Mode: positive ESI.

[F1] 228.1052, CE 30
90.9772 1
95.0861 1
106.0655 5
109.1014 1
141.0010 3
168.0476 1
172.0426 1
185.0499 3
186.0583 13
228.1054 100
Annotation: Mass differences fit C3H6 to 186.0583. Candidate ion formulas, none certain: C11H18NO2S+ (80% of fragment height). Top candidate: [M+H]+ of C11H17NO2S. Assuming C11H18NO2S+: main product ions: 186.0583 C8H12NO2S+, 172.0426 C7H10NO2S+, 168.0476 C8H10NOS+, 141.0010 C6H5O2S+, 109.1014 C8H13+, 106.0655 C7H8N+, 95.0861 C7H11+. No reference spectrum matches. tR 10.2 min.

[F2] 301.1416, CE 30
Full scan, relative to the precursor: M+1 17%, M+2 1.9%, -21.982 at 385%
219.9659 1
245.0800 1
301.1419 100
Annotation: Best ion formula, uncertain: C16H22NaO4+. tR 10.2 min.

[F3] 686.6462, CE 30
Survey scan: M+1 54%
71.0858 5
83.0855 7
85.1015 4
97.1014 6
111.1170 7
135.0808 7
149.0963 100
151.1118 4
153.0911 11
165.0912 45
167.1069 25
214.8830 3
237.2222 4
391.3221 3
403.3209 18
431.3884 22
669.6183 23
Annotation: [M+NH4]+ of C45H80O3; a weak lead is CCCCCCCCCCCCCCCC(=O)Oc1c(C)c(C)c2c(c1C)CCC(C)(CCCC(C)CCCC(C)CCCC(C)C)O2 or something close to it. tR 10.2 min.
Peaks: 71.0858 = C5H11+; 83.0855 = C6H11+; 85.1015 = C6H13+; 97.1014 = C7H13+; 111.1170 = C8H15+; 135.0808 = C9H11O+; 149.0963 = C10H13O+; 153.0911 = C9H13O2+; 165.0912 = C10H13O2+; 167.1069 = C10H15O2+; 403.3209 = C26H43O3+; 431.3884 = C29H51O2+; 669.6183 = C45H81O3+ loss of NH3
Candidates for C45H80O3 [M+NH4]+, with the chance of each: CCCCCCCCCCCCCCCC(=O)Oc1c(C)c(C)c2c(c1C)CCC(C)(CCCC(C)CCCC(C)CCCC(C)C)O2: 0.68; CCCCCCCCCCCCCCCCC1(C)CCc2c(C)c(OC(=O)CCCCCCCCCCCCCCC)c(C)c(C)c2O1: 0.10; none of these: 0.22

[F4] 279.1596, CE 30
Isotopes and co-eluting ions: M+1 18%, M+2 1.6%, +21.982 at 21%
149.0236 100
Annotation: [M+H]+ of C16H22O4; a weak lead is Dibutyl phthalate, CCCCOC(=O)c1ccccc1C(=O)OCCCC or something close to it. tR 10.2 min.
Peaks: 149.0236 = C8H5O3+
Candidates for C16H22O4 [M+H]+, with the chance of each: Dibutyl phthalate, CCCCOC(=O)c1ccccc1C(=O)OCCCC: 0.47; Diisobutyl phthalate, CC(C)COC(=O)c1ccccc1C(=O)OCC(C)C: 0.06; Octyl hydrogen phthalate, CCCCCCCCOC(=O)c1ccccc1C(=O)O: 0.05; none of these: 0.42

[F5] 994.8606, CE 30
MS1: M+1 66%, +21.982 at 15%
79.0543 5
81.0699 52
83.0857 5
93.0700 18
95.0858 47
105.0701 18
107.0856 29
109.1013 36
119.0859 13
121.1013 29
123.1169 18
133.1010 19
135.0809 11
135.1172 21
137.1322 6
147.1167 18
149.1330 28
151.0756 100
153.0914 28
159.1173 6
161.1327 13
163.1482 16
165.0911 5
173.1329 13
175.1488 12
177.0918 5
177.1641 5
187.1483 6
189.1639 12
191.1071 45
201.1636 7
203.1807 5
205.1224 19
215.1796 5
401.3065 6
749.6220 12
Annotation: Small ions: 173.1329 C13H17+, 163.1482 C12H19+, 161.1327 C12H17+, 159.1173 C12H15+, 153.0914 C9H13O2+, 151.0756 C9H11O2+, 149.1330 C11H17+, 147.1167 C11H15+, 137.1322 C10H17+, 135.1172 C10H15+, 135.0809 C9H11O+, 133.1010 C10H13+, 123.1169 C9H15+, 121.1013 C9H13+, 119.0859 C9H11+, 109.1013 C8H13+, 107.0856 C8H11+, 105.0701 C8H9+, 95.0858 C7H11+, 93.0700 C7H9+, 81.0699 C6H9+, 79.0543 C6H7+. No confident formula. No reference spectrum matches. tR 10.3 min.

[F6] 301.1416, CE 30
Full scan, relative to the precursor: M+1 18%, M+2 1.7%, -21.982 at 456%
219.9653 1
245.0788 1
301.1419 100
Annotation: Best ion formula, uncertain: C16H22NaO4+. tR 10.3 min.

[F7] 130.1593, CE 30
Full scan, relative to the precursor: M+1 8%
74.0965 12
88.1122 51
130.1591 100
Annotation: Ion formula C8H20N+; adduct and structure open. tR 10.3 min.
Peaks: 74.0965 = C4H12N+ loss of C4H8; 88.1122 = C5H14N+ loss of C3H6; 130.1591 = precursor

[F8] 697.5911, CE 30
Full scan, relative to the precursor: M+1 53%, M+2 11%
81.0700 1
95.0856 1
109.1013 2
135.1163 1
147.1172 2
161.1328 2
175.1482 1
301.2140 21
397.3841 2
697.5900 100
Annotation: Ion C47H78NaO2+, likely [M+Na]+ of C47H78O2; structure open. Likely class: Steroids and steroid derivatives. tR 10.3 min.
Peaks: 95.0856 = C7H11+; 109.1013 = C8H13+; 135.1163 = C10H15+; 147.1172 = C11H15+; 161.1328 = C12H17+; 175.1482 = C13H19+; 301.2140 = C18H30NaO2+; 397.3841 = C29H49+; 697.5900 = precursor
Candidates for C47H78O2 [M+Na]+, with the chance of each: CCCCCC=CCC=CCC=CCCCCC(=O)OC1CCC2(C)C(=CCC3C2CCC2(C)C(C(C)CCC(CC)C(C)C)CCC32)C1: 0.30; none of these: 0.70

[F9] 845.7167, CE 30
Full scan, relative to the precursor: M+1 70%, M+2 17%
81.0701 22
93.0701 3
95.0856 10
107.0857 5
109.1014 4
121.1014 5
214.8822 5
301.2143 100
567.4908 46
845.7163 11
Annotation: Best ion formula, uncertain: C58H94NaO2+. Another ion of the same compound would help confirm this. tR 10.3 min.
Peaks: 81.0701 = C6H9+; 95.0856 = C7H11+; 107.0857 = C8H11+; 109.1014 = C8H13+; 121.1014 = C9H13+; 301.2143 = C18H30NaO2+; 845.7163 = precursor

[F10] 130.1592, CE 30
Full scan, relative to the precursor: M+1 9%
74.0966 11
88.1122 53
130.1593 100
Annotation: Ion formula C8H20N+; adduct and structure open. Likely class: Organonitrogen compounds. tR 10.3 min.
Peaks: 74.0966 = C4H12N+ loss of C4H8; 88.1122 = C5H14N+ loss of C3H6; 130.1593 = precursor

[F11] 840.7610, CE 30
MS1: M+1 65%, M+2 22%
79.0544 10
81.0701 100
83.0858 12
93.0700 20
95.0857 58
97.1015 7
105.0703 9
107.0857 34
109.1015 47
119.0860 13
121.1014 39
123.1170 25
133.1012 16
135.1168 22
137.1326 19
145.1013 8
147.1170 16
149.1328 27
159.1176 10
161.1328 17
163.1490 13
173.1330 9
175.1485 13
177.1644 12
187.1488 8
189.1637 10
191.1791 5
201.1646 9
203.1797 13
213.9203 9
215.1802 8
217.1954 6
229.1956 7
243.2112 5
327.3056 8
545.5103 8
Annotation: Ion C58H98NO2+, likely [M+NH4]+ of C58H94O2; structure open. tR 10.3 min.
Peaks: 79.0544 = C6H7+; 81.0701 = C6H9+; 83.0858 = C6H11+; 93.0700 = C7H9+; 95.0857 = C7H11+; 97.1015 = C7H13+; 105.0703 = C8H9+; 107.0857 = C8H11+; 109.1015 = C8H13+; 119.0860 = C9H11+; 121.1014 = C9H13+; 123.1170 = C9H15+; 133.1012 = C10H13+; 135.1168 = C10H15+; 137.1326 = C10H17+; 145.1013 = C11H13+; 147.1170 = C11H15+; 149.1328 = C11H17+; 159.1176 = C12H15+; 161.1328 = C12H17+; 163.1490 = C12H19+; 173.1330 = C13H17+; 175.1485 = C13H19+; 177.1644 = C13H21+; 187.1488 = C14H19+; 189.1637 = C14H21+; 191.1791 = C14H23+; 201.1646 = C15H21+; 203.1797 = C15H23+; 215.1802 = C16H23+; 217.1954 = C16H25+; 229.1956 = C17H25+; 243.2112 = C18H27+; 327.3056 = C24H39+; 545.5103 = C40H65+

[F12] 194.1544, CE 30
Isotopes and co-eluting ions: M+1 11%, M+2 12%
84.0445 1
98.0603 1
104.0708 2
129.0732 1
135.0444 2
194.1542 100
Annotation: Best ion formula, uncertain: C12H20NO+. The call may need more than this one scan. tR 10.3 min.

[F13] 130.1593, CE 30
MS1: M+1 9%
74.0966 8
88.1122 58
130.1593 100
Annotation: Ion formula C8H20N+; adduct and structure open. Likely class: Organonitrogen compounds. tR 10.4 min.
Peaks: 74.0966 = C4H12N+ loss of C4H8; 88.1122 = C5H14N+ loss of C3H6; 130.1593 = precursor

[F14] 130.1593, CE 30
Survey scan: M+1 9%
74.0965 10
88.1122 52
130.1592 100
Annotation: Ion formula C8H20N+; adduct and structure open. Likely class: Organonitrogen compounds. tR 10.4 min.
Peaks: 74.0965 = C4H12N+ loss of C4H8; 88.1122 = C5H14N+ loss of C3H6; 130.1592 = precursor

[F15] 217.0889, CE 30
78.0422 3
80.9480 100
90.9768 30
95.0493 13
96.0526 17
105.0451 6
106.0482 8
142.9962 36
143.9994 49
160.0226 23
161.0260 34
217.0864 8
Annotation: Mass differences fit C4H8 to 161.0260. Small ions: 95.0493 C6H7O+. No confident formula. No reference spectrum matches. tR 10.4 min.

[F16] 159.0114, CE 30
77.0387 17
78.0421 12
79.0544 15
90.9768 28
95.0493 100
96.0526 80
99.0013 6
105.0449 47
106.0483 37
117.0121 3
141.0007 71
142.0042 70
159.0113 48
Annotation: Best structure, with high confidence: Benzenesulfonic acid, O=S(=O)(O)c1ccccc1 (C6H6O3S, [M+H]+). Some main peaks are unassigned, so the spectrum may be mixed. The spectrum may be mixed. tR 10.5 min.

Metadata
Species: Arabidopsis thaliana
Instrument: Thermo Q Exactive HF hybrid Orbitrap
Sample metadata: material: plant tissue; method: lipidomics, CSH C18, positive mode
Title: Arabidopsis Nit1 knockout metabolomics
Repository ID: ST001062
